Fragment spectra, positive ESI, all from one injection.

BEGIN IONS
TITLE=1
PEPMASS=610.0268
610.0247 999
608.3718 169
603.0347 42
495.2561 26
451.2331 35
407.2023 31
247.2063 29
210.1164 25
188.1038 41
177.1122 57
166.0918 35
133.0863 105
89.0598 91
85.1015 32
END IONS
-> Fragments with one fitting formula: 133.0863 C6H13O3+, 89.0598 C4H9O2+, 85.1015 C6H13+. Often a marker: 133.0863 (polyethylene glycol unit), 89.0598 (polyethylene glycol unit); isomers are possible. Retention 6.1 min.

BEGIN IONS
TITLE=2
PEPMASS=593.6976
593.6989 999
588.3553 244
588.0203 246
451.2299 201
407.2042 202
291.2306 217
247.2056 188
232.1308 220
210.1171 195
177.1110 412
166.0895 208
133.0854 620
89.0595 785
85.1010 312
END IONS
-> Fragments with one fitting formula: 89.0595 C4H9O2+, 85.1010 C6H13+. Often a marker: 89.0595 (polyethylene glycol unit); isomers are possible. Retention 6.1 min.

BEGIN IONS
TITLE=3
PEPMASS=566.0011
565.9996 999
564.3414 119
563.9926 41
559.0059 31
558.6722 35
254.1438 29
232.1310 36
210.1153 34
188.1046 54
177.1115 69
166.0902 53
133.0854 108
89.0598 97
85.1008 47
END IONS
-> Fragments with one fitting formula: 89.0598 C4H9O2+, 85.1008 C6H13+. Often a marker: 89.0598 (polyethylene glycol unit); isomers are possible. Retention 6.1 min.

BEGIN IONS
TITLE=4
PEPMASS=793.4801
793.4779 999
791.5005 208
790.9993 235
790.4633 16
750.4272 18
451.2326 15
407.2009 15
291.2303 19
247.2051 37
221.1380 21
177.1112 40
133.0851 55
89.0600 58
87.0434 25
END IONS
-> Fragments with one fitting formula: 89.0600 C4H9O2+, 87.0434 C4H7O2+. Often a marker: 89.0600 (polyethylene glycol unit); isomers are possible. Retention 6.1 min.

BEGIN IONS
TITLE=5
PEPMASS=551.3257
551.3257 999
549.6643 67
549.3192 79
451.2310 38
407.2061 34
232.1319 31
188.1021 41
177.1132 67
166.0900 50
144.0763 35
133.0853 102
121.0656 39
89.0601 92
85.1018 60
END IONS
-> Fragments with one fitting formula: 144.0763 C5H10N3O2+, 121.0656 C8H9O+, 89.0601 C4H9O2+, 85.1018 C6H13+. Often a marker: 89.0601 (polyethylene glycol unit); isomers are possible. Retention 6.1 min.

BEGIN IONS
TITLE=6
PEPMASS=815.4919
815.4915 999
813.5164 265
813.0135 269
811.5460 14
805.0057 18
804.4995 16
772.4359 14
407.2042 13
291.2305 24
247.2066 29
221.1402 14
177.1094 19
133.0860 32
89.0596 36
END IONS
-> Fragments with one fitting formula: 133.0860 C6H13O3+, 89.0596 C4H9O2+. Retention 6.1 min.

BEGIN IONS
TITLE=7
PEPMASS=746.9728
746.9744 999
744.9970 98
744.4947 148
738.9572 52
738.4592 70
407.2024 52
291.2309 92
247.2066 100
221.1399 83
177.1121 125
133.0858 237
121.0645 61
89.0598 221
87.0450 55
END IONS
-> Fragments with one fitting formula: 89.0598 C4H9O2+. Often a marker: 89.0598 (polyethylene glycol unit); isomers are possible. Retention 6.1 min.

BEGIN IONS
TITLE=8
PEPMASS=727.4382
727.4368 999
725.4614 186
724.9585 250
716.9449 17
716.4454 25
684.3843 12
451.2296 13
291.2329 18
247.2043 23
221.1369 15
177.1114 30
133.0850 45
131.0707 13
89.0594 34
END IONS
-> Fragments with one fitting formula: 131.0707 C6H11O3+, 89.0594 C4H9O2+. Retention 6.1 min.

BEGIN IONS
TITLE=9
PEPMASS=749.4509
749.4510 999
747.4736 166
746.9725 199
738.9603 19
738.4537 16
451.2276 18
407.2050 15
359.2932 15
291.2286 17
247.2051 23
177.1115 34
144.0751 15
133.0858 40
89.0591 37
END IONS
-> Fragments with one fitting formula: 133.0858 C6H13O3+, 89.0591 C4H9O2+. Often a marker: 133.0858 (polyethylene glycol unit), 89.0591 (polyethylene glycol unit); isomers are possible. Retention 6.1 min.

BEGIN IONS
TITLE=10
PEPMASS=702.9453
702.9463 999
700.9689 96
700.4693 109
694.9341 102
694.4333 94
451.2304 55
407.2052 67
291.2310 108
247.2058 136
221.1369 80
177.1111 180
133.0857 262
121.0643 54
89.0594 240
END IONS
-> Fragments with one fitting formula: 89.0594 C4H9O2+. Often a marker: 89.0594 (polyethylene glycol unit); isomers are possible. Retention 6.1 min.

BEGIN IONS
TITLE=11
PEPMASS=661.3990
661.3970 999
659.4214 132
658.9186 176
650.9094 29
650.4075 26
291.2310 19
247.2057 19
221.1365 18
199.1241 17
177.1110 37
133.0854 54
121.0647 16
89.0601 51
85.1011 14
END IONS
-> Best ion formula, uncertain: C30H61O15+. Retention 6.2 min.

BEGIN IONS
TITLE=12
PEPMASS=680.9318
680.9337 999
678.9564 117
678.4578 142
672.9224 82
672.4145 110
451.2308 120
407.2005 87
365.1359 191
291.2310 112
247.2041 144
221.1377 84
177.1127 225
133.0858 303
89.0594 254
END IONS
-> Fragments with one fitting formula: 89.0594 C4H9O2+. Often a marker: 89.0594 (polyethylene glycol unit); isomers are possible. Retention 6.2 min.

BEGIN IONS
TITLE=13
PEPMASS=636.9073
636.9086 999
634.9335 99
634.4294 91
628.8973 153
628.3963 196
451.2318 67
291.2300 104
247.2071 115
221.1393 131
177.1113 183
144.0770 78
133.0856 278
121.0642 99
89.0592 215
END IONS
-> Fragments with one fitting formula: 89.0592 C4H9O2+. Often a marker: 89.0592 (polyethylene glycol unit); isomers are possible. Retention 6.2 min.

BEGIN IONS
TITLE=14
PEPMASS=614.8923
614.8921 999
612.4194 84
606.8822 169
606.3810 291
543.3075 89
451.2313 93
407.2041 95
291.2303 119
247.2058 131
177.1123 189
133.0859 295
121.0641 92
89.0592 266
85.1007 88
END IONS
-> Fragments with one fitting formula: 133.0859 C6H13O3+, 89.0592 C4H9O2+, 85.1007 C6H13+. Often a marker: 133.0859 (polyethylene glycol unit), 89.0592 (polyethylene glycol unit); isomers are possible. Retention 6.2 min.

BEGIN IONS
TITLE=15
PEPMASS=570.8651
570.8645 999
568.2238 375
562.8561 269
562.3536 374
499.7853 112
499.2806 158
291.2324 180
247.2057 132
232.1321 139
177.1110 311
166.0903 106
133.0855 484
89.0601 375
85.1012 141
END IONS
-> Fragments with one fitting formula: 89.0601 C4H9O2+, 85.1012 C6H13+. Often a marker: 89.0601 (polyethylene glycol unit); isomers are possible. Retention 6.2 min.

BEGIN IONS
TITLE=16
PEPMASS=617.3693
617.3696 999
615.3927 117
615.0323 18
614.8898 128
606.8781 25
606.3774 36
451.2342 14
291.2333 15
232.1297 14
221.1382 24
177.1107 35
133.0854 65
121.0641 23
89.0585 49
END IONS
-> Unknown. Retention 6.2 min.

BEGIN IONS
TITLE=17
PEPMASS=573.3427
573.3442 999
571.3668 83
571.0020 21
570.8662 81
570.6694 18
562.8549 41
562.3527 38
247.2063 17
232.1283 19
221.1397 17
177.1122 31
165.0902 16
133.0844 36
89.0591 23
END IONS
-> Fragments with one fitting formula: 89.0591 C4H9O2+. Often a marker: 89.0591 (polyethylene glycol unit); isomers are possible. Retention 6.2 min.

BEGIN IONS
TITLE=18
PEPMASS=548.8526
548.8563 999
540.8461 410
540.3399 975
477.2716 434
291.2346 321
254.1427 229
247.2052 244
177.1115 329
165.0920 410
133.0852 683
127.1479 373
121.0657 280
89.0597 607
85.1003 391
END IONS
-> Fragments with one fitting formula: 127.1479 C9H19+, 89.0597 C4H9O2+, 85.1003 C6H13+. Often a marker: 89.0597 (polyethylene glycol unit); isomers are possible. Retention 6.2 min.

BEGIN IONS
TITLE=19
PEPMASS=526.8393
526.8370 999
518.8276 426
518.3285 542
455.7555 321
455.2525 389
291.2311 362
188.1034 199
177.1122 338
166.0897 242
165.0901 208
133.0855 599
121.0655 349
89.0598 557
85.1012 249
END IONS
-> Fragments with one fitting formula: 121.0655 C8H9O+, 89.0598 C4H9O2+, 85.1012 C6H13+. Often a marker: 89.0598 (polyethylene glycol unit); isomers are possible. Retention 6.2 min.

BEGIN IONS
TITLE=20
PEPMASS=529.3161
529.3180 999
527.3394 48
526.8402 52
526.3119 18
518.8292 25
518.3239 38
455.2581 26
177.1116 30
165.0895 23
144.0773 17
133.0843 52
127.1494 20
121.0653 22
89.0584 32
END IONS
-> Best ion formula, uncertain: C31H45O7+. A better scan would help confirm this. Retention 6.2 min.

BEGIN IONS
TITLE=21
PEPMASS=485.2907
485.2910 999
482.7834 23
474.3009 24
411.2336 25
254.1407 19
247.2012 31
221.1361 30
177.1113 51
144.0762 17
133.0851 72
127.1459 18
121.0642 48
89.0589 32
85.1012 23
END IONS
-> Fragments with one fitting formula: 144.0762 C5H10N3O2+, 89.0589 C4H9O2+, 85.1012 C6H13+. Often a marker: 89.0589 (polyethylene glycol unit); isomers are possible. Retention 6.2 min.

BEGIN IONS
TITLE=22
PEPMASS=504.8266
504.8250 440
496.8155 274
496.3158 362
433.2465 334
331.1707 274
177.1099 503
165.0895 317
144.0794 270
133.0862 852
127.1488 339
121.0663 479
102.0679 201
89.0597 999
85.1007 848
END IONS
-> Fragments with one fitting formula: 133.0862 C6H13O3+, 127.1488 C9H19+, 89.0597 C4H9O2+, 85.1007 C6H13+. Often a marker: 133.0862 (polyethylene glycol unit), 89.0597 (polyethylene glycol unit); isomers are possible. Retention 6.2 min.

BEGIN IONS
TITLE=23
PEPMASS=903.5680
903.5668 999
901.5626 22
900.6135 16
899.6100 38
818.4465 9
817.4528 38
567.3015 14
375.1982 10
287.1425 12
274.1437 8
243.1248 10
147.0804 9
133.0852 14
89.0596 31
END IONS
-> Best ion formula, uncertain: C45H84NaO16+. This ion alone may not settle the call. Retention 6.2 min.

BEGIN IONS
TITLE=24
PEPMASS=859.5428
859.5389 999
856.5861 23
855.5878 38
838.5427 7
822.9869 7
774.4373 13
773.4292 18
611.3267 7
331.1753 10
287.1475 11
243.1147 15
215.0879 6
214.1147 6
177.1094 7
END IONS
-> Best ion formula, uncertain: C43H80NaO15+. A better scan would help confirm this. Retention 6.3 min.

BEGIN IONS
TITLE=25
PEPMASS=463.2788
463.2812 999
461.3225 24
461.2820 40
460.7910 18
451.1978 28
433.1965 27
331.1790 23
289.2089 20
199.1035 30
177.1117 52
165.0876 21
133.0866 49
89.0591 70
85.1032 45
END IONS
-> Fragments with one fitting formula: 133.0866 C6H13O3+, 89.0591 C4H9O2+. Often a marker: 133.0866 (polyethylene glycol unit), 89.0591 (polyethylene glycol unit); isomers are possible. Retention 6.3 min.

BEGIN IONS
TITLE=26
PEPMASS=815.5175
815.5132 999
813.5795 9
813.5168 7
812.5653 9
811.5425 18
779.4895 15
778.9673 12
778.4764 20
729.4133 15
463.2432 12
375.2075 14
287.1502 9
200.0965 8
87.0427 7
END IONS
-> Best ion formula, uncertain: C41H76NaO14+. This ion alone may not settle the call. Retention 6.3 min.

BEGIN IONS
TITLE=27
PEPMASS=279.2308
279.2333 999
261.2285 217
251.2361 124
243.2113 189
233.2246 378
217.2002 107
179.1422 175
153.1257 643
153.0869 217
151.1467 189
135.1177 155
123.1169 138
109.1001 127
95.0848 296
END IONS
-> Best ion formula, uncertain: C18H31O2+. Retention 6.3 min.

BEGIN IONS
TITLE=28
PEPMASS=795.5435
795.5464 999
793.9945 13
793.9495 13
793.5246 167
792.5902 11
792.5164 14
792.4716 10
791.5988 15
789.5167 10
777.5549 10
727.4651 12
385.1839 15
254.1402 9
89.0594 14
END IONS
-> Best ion formula, uncertain: C39H80NaO14+. This ion alone may not settle the call. Retention 6.3 min.

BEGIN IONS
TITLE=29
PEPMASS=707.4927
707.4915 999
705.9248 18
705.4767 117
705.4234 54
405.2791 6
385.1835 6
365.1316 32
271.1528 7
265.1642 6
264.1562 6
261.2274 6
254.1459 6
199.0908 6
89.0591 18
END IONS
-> Best ion formula, uncertain: C35H72NaO12+. This ion alone may not settle the call. Retention 6.3 min.

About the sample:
Organism or sample type: Homo sapiens
Instrument: maXis
Material: feces
Title: Danone fermentation study
